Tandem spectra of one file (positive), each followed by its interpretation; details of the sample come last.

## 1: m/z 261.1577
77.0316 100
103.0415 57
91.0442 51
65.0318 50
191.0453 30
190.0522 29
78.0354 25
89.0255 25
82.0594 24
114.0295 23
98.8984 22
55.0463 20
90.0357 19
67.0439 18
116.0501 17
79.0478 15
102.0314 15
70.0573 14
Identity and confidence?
Ion formula probably C15H21N2O2+. A better scan would help confirm this. Some main peaks are unassigned, so the spectrum may be mixed. Retention 1.5 min.

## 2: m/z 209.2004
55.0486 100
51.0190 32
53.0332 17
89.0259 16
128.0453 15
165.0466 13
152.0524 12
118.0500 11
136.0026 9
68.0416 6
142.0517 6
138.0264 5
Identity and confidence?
Ion formula probably C13H25N2+. A better scan would help confirm this. Some main peaks are unassigned, so the spectrum may be mixed. Retention 1.5 min.

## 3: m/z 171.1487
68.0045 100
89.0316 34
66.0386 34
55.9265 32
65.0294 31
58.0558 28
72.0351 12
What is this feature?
The ion is C9H19N2O+. A better scan would help confirm this. Some main peaks are unassigned, so the spectrum may be mixed. Retention 1.6 min.

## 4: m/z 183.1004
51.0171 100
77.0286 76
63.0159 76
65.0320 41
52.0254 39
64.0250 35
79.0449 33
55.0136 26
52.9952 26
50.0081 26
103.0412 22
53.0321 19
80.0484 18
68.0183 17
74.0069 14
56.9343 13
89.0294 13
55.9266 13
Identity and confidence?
The ion is C10H15O3+. A better scan would help confirm this. Some main peaks are unassigned, so the spectrum may be mixed. Retention 1.6 min.

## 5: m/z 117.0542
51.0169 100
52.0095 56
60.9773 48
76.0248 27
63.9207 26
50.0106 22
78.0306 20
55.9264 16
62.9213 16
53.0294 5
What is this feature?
Ion C5H9O3+, likely [M+H]+ of C5H8O3; structure open. Some main peaks are unassigned, so the spectrum may be mixed. Retention 1.3 min.

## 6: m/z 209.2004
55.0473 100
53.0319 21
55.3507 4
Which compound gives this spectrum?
Ion formula probably C13H25N2+. A better scan would help confirm this. Some main peaks are unassigned, so the spectrum may be mixed. Retention 1.5 min.

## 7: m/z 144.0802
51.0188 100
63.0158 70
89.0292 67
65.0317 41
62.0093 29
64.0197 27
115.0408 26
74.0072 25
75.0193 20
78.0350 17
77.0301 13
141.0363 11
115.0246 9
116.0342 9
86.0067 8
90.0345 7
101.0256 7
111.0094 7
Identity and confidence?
The ion is C10H10N+. A better scan would help confirm this. Some main peaks are unassigned, so the spectrum may be mixed. Retention 1.5 min.

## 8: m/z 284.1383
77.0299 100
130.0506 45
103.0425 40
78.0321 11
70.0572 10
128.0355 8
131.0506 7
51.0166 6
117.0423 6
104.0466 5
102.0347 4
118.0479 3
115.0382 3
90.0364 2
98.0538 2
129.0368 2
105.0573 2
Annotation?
The ion is C16H18N3O2+. A better scan would help confirm this. Some main peaks are unassigned, so the spectrum may be mixed. Retention 1.3 min.

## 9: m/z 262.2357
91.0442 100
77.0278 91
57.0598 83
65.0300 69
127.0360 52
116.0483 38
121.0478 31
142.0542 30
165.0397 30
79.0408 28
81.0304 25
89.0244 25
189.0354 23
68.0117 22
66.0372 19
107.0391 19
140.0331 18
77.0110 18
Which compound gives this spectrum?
Ion formula probably C14H32NO3+. A better scan would help confirm this. Some main peaks are unassigned, so the spectrum may be mixed. Retention 1.4 min.

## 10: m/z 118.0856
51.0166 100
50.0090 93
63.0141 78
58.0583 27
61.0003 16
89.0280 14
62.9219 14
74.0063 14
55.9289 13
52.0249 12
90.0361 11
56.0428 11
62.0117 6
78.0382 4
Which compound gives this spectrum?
The ion is C5H12NO2+. A better scan would help confirm this. Some main peaks are unassigned, so the spectrum may be mixed. Retention 1.4 min.

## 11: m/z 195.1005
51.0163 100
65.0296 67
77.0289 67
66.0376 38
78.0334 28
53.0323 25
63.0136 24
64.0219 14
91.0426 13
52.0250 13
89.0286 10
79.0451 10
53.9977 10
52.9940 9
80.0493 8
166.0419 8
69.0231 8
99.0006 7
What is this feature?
The ion is C11H15O3+. A better scan would help confirm this. Some main peaks are unassigned, so the spectrum may be mixed. Retention 1.3 min.

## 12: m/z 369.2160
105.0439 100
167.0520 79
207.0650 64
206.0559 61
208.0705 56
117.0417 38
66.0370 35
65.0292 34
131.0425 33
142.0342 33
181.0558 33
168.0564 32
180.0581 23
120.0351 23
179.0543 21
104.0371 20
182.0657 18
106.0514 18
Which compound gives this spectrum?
Ion formula probably C22H29N2O3+. A better scan would help confirm this. Some main peaks are unassigned, so the spectrum may be mixed. Retention 1.4 min.

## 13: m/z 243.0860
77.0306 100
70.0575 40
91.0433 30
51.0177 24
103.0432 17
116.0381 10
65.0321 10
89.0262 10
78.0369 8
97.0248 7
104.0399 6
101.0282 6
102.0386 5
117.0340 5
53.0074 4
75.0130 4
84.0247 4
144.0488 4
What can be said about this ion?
The ion is C12H11N4O2+. A better scan would help confirm this. Some main peaks are unassigned, so the spectrum may be mixed. Retention 1.3 min.

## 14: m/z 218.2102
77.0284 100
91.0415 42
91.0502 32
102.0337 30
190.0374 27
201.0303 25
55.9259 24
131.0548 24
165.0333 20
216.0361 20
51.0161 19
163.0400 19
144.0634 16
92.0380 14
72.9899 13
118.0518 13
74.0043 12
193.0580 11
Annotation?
Ion formula probably C12H28NO2+. A better scan would help confirm this. Some main peaks are unassigned, so the spectrum may be mixed. Retention 1.4 min.

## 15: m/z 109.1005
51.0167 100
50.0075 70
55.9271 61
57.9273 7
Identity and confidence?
Ion formula probably C8H13+. May be an in-source fragment. Some main peaks are unassigned, so the spectrum may be mixed. Retention 1.6 min.

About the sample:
Organism: Antarctic bacteria
Acquired on: Agilent QTOF
Study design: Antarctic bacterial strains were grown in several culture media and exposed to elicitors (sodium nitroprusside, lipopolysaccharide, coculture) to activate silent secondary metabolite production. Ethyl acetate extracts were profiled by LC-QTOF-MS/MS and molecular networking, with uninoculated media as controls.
Medium: CGA
Data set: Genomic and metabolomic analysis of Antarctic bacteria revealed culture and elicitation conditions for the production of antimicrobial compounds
Keywords: Metabolome, Antarctic, Bacteria
